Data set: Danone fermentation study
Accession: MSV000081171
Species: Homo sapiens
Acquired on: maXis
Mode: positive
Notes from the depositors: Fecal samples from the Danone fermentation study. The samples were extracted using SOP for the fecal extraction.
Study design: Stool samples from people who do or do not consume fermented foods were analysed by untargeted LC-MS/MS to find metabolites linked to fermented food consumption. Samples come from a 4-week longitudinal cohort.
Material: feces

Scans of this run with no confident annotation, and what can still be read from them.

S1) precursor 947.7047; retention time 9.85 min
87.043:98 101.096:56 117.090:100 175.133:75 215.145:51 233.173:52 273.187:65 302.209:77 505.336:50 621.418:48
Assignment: Low-mass fragments fit 101.096 C6H13O+, 87.043 C4H7O2+. Formula: undetermined. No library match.

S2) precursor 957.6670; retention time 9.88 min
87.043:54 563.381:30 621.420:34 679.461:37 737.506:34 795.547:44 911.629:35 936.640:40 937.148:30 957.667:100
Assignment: Formula: undetermined. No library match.

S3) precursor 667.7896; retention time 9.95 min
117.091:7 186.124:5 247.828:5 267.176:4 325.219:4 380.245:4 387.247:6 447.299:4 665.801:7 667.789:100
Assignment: Likely inorganic or metal-containing ion. This scan alone may not settle the call. (p = 0.78)

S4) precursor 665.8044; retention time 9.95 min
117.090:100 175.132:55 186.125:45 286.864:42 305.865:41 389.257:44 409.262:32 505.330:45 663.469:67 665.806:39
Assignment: Likely inorganic or metal-containing ion. This scan alone may not settle the call. (p = 0.78)

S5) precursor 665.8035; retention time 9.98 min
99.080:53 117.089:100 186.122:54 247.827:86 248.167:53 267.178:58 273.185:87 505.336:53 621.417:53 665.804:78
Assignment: Likely inorganic or metal-containing ion. This scan alone may not settle the call. (p = 0.64)

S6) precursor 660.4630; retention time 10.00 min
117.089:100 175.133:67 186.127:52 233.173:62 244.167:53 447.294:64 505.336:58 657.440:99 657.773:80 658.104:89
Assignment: Formula: undetermined. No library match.

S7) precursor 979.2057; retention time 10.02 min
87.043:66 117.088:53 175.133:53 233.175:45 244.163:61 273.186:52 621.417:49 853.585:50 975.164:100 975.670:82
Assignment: Low-mass fragments fit 87.043 C4H7O2+. Formula: undetermined. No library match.

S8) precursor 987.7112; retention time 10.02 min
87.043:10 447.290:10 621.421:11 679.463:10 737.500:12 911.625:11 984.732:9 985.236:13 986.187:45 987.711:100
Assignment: Formula: undetermined. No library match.

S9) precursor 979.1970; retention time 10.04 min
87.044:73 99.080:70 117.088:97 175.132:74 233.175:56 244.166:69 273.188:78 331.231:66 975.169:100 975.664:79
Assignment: Low-mass fragments fit 99.080 C6H11O+, 87.044 C4H7O2+. Formula: undetermined. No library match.

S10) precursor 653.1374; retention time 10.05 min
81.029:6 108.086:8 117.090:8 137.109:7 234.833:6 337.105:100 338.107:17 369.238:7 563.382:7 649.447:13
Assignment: Low-mass fragments fit 117.090 C6H13O2+. Formula: undetermined. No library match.

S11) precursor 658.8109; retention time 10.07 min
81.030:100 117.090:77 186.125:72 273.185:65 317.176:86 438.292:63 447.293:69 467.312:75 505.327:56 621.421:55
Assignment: Low-mass fragments fit 117.090 C6H13O2+. Formula: undetermined. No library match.

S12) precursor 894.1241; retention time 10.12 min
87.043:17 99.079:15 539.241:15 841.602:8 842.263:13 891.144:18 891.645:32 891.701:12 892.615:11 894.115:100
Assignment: Low-mass fragments fit 87.043 C4H7O2+. Formula: undetermined. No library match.

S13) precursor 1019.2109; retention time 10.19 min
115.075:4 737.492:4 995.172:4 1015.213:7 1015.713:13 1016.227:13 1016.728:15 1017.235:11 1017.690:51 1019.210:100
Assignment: Low-mass fragments fit 115.075 C6H11O2+. Formula: undetermined. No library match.

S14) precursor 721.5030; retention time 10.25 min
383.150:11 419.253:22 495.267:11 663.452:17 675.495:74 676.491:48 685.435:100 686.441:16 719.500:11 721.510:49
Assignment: Mass differences fit CH2O2 to 675.495. Formula: undetermined. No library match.

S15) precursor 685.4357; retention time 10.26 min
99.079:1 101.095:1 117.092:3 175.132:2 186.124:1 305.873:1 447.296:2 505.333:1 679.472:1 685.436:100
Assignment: Tentative composition C42H63NaO4P+. Another ion of the same compound would help confirm this.

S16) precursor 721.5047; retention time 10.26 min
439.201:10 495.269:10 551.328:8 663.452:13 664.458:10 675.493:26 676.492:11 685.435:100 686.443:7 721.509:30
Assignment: Tentative composition C44H70N2O4P+. Another ion of the same compound would help confirm this. Some main peaks are unassigned, so the spectrum may be mixed.

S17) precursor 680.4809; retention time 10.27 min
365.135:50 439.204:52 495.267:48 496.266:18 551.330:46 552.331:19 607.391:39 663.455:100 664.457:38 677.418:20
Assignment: Tentative composition C42H67NO4P+.

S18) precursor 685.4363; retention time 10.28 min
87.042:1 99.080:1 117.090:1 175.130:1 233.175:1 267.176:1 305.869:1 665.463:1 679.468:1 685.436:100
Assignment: Tentative composition C42H63NaO4P+. Another ion of the same compound would help confirm this.

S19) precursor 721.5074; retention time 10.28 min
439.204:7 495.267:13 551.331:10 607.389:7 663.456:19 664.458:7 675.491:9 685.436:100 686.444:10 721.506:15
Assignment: Tentative composition C44H70N2O4P+. Another ion of the same compound would help confirm this. Some main peaks are unassigned, so the spectrum may be mixed.

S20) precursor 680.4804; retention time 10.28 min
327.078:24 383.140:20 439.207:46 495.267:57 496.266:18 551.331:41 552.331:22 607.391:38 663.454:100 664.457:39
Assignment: Tentative composition C42H67NO4P+. This scan alone may not settle the call.

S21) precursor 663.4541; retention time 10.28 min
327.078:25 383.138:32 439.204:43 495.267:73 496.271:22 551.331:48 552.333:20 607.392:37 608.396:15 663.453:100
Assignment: The ion is C42H64O4P+.

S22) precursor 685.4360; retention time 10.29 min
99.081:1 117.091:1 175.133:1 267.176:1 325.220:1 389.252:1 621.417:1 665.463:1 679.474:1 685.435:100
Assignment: Tentative composition C42H63NaO4P+. Another ion of the same compound would help confirm this.

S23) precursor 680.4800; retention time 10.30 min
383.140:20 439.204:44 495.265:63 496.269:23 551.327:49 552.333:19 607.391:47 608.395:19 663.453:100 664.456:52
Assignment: Likely Tris(2,4-di-tert-butylphenyl)phosphate, CC(C)(C)c1ccc(OP(=O)(Oc2ccc(C(C)(C)C)cc2C(C)(C)C)Oc2ccc(C(C)(C)C)cc2C(C)(C)C)c(C(C)(C)C)c1 (C42H63O4P, [M+NH4]+). Class: Organic phosphoric acids and derivatives. (p = 0.76).
Peaks: m/z 383.140 C22H24O4P+ | m/z 495.265 C30H40O4P+ | m/z 551.327 C34H48O4P+ | m/z 552.333 C34H49O4P+• | m/z 663.453 C42H64O4P+
Possible structures for C42H63O4P [M+NH4]+ (probability): Tris(2,4-di-tert-butylphenyl)phosphate, CC(C)(C)c1ccc(OP(=O)(Oc2ccc(C(C)(C)C)cc2C(C)(C)C)Oc2ccc(C(C)(C)C)cc2C(C)(C)C)c(C(C)(C)C)c1 76% | something else 24%

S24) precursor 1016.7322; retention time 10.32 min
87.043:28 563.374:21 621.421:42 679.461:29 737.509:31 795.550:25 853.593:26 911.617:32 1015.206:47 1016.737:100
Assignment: Low-mass fragments fit 87.043 C4H7O2+. Formula: undetermined. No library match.

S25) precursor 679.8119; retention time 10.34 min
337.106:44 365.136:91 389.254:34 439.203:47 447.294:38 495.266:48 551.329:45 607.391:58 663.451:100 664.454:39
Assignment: Formula: undetermined. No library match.

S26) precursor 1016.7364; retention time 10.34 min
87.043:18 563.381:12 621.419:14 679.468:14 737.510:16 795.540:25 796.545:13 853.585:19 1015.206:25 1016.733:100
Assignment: Formula: undetermined. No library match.

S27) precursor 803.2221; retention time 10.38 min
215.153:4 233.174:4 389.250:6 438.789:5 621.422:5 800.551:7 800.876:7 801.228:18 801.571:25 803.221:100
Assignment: Formula: undetermined. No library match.

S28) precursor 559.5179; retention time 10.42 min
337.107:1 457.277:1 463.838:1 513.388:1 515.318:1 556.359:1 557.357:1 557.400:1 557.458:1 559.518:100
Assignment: Tentative composition C34H68N2NaO2+. Another ion of the same compound would help confirm this.

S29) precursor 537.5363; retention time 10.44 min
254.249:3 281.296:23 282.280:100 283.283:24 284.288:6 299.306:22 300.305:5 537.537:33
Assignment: The ion is C34H69N2O2+. This scan alone may not settle the call.

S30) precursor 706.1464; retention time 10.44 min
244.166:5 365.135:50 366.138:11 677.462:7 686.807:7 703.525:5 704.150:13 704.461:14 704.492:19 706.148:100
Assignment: Formula: undetermined. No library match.

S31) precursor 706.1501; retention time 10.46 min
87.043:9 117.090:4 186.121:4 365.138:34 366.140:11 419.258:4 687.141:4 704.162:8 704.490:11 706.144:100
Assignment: Low-mass fragments fit 117.090 C6H13O2+, 87.043 C4H7O2+. Formula: undetermined. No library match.

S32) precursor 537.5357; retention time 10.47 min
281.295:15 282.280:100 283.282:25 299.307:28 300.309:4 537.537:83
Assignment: The ion is C34H69N2O2+. This scan alone may not settle the call.

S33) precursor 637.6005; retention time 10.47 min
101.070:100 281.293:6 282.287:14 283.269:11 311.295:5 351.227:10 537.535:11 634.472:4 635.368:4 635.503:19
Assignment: Likely inorganic or metal-containing ion. This scan alone may not settle the call. (p = 0.78)

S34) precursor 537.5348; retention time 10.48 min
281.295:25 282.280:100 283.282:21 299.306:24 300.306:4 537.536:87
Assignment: The ion is C34H69N2O2+.
